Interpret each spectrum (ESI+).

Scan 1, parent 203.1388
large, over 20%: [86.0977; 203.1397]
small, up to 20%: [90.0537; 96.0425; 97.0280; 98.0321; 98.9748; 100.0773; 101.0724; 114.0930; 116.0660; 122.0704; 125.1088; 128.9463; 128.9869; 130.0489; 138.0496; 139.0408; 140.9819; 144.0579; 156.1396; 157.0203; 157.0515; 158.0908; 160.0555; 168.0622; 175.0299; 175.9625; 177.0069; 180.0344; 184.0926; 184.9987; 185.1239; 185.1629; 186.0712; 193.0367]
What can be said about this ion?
The ion is C9H19N2O3+. A better scan would help confirm this. tR 0.5 min.

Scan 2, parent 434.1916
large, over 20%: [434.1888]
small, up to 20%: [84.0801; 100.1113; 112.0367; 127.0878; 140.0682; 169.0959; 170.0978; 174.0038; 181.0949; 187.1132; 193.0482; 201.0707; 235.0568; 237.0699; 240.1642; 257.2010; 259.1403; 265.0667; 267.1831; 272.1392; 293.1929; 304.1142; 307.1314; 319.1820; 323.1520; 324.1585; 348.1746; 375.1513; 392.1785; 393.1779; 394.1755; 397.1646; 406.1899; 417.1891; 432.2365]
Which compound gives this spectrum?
Ion formula probably C25H28N3O2S+. A better scan would help confirm this. tR 0.6 min.

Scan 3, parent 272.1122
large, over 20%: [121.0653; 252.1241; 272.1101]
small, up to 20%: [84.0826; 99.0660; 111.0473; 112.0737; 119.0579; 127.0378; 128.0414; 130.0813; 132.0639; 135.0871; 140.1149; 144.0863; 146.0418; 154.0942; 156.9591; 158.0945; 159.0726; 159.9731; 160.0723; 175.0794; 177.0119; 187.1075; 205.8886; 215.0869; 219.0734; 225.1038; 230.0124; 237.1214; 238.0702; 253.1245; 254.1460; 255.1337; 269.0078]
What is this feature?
By mass alone: 121.0653 C8H9O+. No formula scored well. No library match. tR 0.6 min.

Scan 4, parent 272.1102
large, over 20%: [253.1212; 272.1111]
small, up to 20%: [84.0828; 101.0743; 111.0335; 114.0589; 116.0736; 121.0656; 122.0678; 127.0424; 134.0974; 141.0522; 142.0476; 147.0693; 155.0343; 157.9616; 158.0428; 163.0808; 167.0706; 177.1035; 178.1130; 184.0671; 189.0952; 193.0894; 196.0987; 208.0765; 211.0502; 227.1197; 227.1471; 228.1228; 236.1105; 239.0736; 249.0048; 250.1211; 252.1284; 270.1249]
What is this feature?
By mass alone: 134.0974 C9H12N+, 121.0656 C8H9O+. No formula scored well. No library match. tR 0.6 min.

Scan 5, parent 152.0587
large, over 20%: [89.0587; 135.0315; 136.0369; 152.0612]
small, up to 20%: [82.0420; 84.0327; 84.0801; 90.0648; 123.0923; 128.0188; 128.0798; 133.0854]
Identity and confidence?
Losses from the precursor: NH3 to 135.0315. No formula scored well. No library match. tR 0.5 min.

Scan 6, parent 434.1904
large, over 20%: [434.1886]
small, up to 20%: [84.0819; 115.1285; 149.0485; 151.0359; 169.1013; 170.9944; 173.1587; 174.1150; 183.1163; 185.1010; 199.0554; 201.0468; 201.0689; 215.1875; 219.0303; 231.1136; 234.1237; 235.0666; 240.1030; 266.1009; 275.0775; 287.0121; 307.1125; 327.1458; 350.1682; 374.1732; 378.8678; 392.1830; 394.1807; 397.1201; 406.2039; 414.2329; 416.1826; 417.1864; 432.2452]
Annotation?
Ion formula probably C25H28N3O2S+. A better scan would help confirm this. tR 0.6 min.

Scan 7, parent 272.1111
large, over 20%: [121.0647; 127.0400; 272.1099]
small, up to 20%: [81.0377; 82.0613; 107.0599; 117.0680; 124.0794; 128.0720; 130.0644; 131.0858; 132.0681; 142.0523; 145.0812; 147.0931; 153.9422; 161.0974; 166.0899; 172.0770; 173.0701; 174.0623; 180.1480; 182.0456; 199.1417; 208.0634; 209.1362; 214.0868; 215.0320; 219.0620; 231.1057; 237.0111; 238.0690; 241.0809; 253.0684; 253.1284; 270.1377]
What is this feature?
By mass alone: 131.0858 C10H11+, 107.0599 C6H7N2+. No formula scored well. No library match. tR 0.6 min.

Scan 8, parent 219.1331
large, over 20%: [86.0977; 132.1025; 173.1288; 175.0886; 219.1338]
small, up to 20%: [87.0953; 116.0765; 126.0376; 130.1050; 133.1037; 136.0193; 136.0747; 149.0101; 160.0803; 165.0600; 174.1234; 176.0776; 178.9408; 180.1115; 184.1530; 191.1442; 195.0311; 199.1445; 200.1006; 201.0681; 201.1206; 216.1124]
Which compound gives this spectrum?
The ion is C9H19N2O4+. A better scan would help confirm this. tR 0.8 min.

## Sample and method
Sample origin: Homo sapiens
Acquired on: maXis
Study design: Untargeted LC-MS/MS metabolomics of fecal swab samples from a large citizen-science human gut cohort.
Material: feces
Clinical group: unhealthy (not otherwise specified)
Extract: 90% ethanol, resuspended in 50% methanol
Title: AmericanGut3K dataset
Accession: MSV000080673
